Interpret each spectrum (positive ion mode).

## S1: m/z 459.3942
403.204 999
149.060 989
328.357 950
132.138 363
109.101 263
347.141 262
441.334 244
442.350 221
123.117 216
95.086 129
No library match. No formula scored well. Small ions: 132.138 C7H18NO+, 123.117 C9H15+, 109.101 C8H13+, 95.086 C7H11+. RT 30.2 min.

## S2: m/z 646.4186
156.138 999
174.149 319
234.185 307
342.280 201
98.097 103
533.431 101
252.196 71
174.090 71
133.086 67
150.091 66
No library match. Tentative formulas, best first: C33H60NO11+ 0.09. Small ions: 98.097 C6H12N+. RT 30.3 min.

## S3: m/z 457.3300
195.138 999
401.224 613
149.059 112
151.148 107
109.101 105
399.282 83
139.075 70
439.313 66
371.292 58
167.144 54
Best ion formula, uncertain: C29H45O4+. A better scan would help confirm this. RT 30.4 min.
Annotated peaks: 195.138 = C12H19O2+; 167.144 = C11H19O+; 151.148 = C11H19+; 149.059 = C9H9O2+; 139.075 = C8H11O2+; 109.101 = C8H13+

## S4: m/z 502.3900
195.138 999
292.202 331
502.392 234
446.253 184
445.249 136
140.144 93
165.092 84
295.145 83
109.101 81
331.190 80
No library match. Tentative formulas, best first: C31H52NO4+ 0.32. Small ions: 140.144 C9H18N+, 109.101 C8H13+. RT 30.5 min.

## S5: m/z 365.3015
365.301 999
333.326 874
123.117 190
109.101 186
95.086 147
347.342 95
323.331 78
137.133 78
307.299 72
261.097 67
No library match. No formula scored well. Small ions: 137.133 C10H17+, 123.117 C9H15+, 109.101 C8H13+, 95.086 C7H11+. RT 30.6 min.

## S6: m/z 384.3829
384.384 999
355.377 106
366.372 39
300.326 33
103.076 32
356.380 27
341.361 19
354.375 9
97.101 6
Best ion formula, uncertain: C24H50NO2+. RT 30.7 min.

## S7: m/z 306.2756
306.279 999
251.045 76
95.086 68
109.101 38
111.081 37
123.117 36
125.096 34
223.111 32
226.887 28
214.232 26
Best ion formula, uncertain: C18H37NNaO+. Another ion of the same compound would help confirm this. RT 30.8 min.
Annotated peaks: 306.279 = C18H37NNaO+ (precursor); 125.096 = C8H13O+; 123.117 = C9H15+; 111.081 = C7H11O+; 109.101 = C8H13+; 95.086 = C7H11+

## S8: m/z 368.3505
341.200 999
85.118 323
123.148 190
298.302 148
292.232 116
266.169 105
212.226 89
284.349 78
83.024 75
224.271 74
Best ion formula, uncertain: C23H46NO2+. A better scan would help confirm this. Some main peaks are unassigned, so the spectrum may be mixed. RT 30.8 min.

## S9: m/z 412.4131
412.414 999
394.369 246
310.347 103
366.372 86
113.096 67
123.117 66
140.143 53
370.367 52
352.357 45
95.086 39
Best ion formula, uncertain: C26H54NO2+. A better scan would help confirm this. RT 30.8 min.
Annotated peaks: 412.414 = C26H54NO2+ (precursor); 370.367 = C23H48NO2+ loss of C3H6; 366.372 = C24H48NO+ loss of C2H6O; 352.357 = C23H46NO+ loss of C3H8O; 310.347 = C21H44N+; 140.143 = C9H18N+; 123.117 = C9H15+; 113.096 = C7H13O+; 95.086 = C7H11+

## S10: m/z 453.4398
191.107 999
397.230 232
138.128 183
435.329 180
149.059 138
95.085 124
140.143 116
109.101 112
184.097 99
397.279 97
Best ion formula, uncertain: C28H57N2O2+. Another ion of the same compound would help confirm this. RT 30.8 min.

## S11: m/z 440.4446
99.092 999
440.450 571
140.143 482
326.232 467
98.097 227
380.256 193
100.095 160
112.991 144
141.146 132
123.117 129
Best ion formula, uncertain: C28H58NO2+. A better scan would help confirm this. Some main peaks are unassigned, so the spectrum may be mixed. RT 30.9 min.

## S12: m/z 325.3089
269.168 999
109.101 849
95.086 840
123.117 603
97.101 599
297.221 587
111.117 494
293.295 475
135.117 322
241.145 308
Likely formula C21H40O2 ([M+H]+, ion C21H41O2+). RT 31.0 min.
Annotated peaks: 135.117 = C10H15+; 123.117 = C9H15+; 111.117 = C8H15+; 109.101 = C8H13+; 97.101 = C7H13+; 95.086 = C7H11+

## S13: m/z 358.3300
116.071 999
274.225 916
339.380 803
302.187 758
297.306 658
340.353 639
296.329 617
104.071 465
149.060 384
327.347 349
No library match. No formula scored well. Small ions: 116.071 C5H10NO2+, 104.071 C4H10NO2+. RT 31.0 min.

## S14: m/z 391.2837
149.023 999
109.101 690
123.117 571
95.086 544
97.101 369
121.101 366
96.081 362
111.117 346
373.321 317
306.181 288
Best ion formula, uncertain: C24H39O4+. RT 31.0 min.
Annotated peaks: 306.181 = C18H26O4+•; 149.023 = C8H5O3+; 123.117 = C9H15+; 121.101 = C9H13+; 111.117 = C8H15+; 109.101 = C8H13+; 97.101 = C7H13+; 95.086 = C7H11+

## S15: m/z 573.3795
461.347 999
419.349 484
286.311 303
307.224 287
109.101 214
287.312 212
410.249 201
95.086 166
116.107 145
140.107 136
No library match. No formula scored well. Small ions: 109.101 C8H13+, 95.086 C7H11+. RT 31.1 min.

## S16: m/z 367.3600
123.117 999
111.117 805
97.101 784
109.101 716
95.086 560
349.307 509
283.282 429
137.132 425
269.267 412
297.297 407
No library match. No formula scored well. Small ions: 137.132 C10H17+, 123.117 C9H15+, 111.117 C8H15+, 109.101 C8H13+, 97.101 C7H13+, 95.086 C7H11+. RT 31.2 min.

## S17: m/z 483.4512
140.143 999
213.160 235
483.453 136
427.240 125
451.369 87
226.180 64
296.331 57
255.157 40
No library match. Tentative formulas, best first: C29H59N2O3+ 0.14. Small ions: 140.143 C9H18N+. RT 31.2 min.

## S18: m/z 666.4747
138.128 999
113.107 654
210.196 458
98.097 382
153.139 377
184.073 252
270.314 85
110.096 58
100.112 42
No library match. No formula scored well. Small ions: 153.139 C9H17N2+, 138.128 C9H16N+, 113.107 C6H13N2+, 110.096 C7H12N+, 98.097 C6H12N+. RT 31.3 min.

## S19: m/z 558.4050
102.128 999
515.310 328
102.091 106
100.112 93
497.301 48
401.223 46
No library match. No formula scored well. Small ions: 102.128 C6H16N+, 100.112 C6H14N+. RT 31.4 min.

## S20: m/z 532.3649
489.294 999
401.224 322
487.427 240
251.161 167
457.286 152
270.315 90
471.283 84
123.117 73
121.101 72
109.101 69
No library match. No formula scored well. Small ions: 123.117 C9H15+, 121.101 C9H13+, 109.101 C8H13+. RT 31.4 min.

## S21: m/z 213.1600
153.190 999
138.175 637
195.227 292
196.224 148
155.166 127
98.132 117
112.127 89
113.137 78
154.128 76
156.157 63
Best ion formula, uncertain: C11H21N2O2+. Some main peaks are unassigned, so the spectrum may be mixed. RT 31.6 min.

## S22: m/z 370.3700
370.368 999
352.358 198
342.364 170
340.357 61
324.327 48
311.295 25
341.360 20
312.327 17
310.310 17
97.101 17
Best ion formula, uncertain: C23H48NO2+. RT 31.6 min.
Annotated peaks: 370.368 = C23H48NO2+ (precursor); 352.358 = C23H46NO+ loss of H2O; 340.357 = C22H46NO+ loss of CH2O; 324.327 = C21H42NO+ loss of C2H6O; 312.327 = C20H42NO+ loss of C3H6O; 311.295 = C20H39O2+ loss of C3H9N; 310.310 = C20H40NO+ loss of C3H8O; 97.101 = C7H13+

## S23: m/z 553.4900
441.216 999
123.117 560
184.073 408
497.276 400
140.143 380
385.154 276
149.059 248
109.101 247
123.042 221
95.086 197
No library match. No formula scored well. Small ions: 140.143 C9H18N+, 123.117 C9H15+, 109.101 C8H13+, 95.086 C7H11+. RT 31.6 min.

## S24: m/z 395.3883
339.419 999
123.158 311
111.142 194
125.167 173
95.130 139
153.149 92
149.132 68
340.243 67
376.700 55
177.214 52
Composition C26H51O2+; not identified further. A better scan would help confirm this. Some main peaks are unassigned, so the spectrum may be mixed. RT 31.7 min.

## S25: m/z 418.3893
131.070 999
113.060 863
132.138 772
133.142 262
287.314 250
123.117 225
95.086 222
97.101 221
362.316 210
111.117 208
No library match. Tentative formulas, best first: C24H52NO4+ 0.29. Small ions: 132.138 C7H18NO+, 123.117 C9H15+, 111.117 C8H15+, 97.101 C7H13+, 95.086 C7H11+. RT 31.8 min.

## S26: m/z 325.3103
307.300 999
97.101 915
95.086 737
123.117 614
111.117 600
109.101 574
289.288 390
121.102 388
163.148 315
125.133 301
Likely formula C21H40O2 ([M+H]+, ion C21H41O2+). Likely class: Fatty Acyls. RT 32.0 min.
Annotated peaks: 307.300 = C21H39O+ loss of H2O; 289.288 = C21H37+ loss of 2 H2O; 163.148 = C12H19+; 125.133 = C9H17+; 123.117 = C9H15+; 121.102 = C9H13+; 111.117 = C8H15+; 109.101 = C8H13+; 97.101 = C7H13+; 95.086 = C7H11+

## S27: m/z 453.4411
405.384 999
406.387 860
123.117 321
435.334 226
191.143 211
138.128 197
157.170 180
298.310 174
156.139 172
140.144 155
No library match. No formula scored well. Small ions: 157.170 C9H21N2+, 140.144 C9H18N+, 138.128 C9H16N+, 123.117 C9H15+. RT 32.1 min.

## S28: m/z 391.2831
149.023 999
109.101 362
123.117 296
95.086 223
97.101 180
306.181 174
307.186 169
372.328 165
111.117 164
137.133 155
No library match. Tentative formulas, best first: C24H39O4+ 0.36. Small ions: 137.133 C10H17+, 123.117 C9H15+, 111.117 C8H15+, 109.101 C8H13+, 97.101 C7H13+, 95.086 C7H11+. RT 32.2 min.

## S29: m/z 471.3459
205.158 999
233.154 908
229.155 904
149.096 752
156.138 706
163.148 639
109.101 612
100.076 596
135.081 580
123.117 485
Likely formula C30H46O4 ([M+H]+, ion C30H47O4+). RT 32.2 min.
Annotated peaks: 233.154 = C15H21O2+; 205.158 = C14H21O+; 163.148 = C12H19+; 149.096 = C10H13O+; 135.081 = C9H11O+; 123.117 = C9H15+; 109.101 = C8H13+
Structure candidates for C30H46O4 [M+H]+, most likely first: enoxolone, CC1(C(=O)O)CCC2(C)CCC3(C)C(=CC(=O)C4C5(C)CCC(O)C(C)(C)C5CCC43C)C2C1: 0.28; C=C1CCC(CC=C(C)CCC=C(CCC=C(C)C)C(=O)O)C(C)(C)C1CCC(C)=CC(=O)O: 0.09; Obtusilin, CC1CCC2(C(=O)O)CCC3(C)C(=CC(=O)C4C5(C)CCC(O)C(C)(C)C5CCC43C)C2C1C: 0.03; something else: 0.60

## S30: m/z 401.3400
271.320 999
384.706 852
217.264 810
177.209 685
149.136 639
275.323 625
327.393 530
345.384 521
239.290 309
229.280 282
Composition C27H45O2+; not identified further. A better scan would help confirm this. Some main peaks are unassigned, so the spectrum may be mixed. RT 32.2 min.

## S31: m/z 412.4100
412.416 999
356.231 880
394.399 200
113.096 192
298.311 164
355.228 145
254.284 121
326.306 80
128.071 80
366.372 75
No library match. No formula scored well. Precursor loses H2O to 394.399. RT 32.2 min.

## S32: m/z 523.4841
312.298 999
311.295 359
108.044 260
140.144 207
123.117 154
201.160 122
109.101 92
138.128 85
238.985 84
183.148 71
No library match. No formula scored well. Small ions: 140.144 C9H18N+, 138.128 C9H16N+, 123.117 C9H15+, 109.101 C8H13+. RT 32.4 min.

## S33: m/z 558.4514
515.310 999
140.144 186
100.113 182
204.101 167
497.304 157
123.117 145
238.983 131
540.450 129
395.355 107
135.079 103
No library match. No formula scored well. Small ions: 140.144 C9H18N+, 123.117 C9H15+, 100.113 C6H14N+. RT 32.5 min.

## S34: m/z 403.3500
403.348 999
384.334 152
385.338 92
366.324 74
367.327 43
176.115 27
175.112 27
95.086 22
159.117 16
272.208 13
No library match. No formula scored well. Small ions: 159.117 C12H15+, 95.086 C7H11+. RT 32.6 min.

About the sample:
Species: Homo sapiens
MS platform: LTQ Orbitrap Velos
Time: 48 h
Treatment: icMERS-CoV infection
Material: primary human airway epithelial cells
Method: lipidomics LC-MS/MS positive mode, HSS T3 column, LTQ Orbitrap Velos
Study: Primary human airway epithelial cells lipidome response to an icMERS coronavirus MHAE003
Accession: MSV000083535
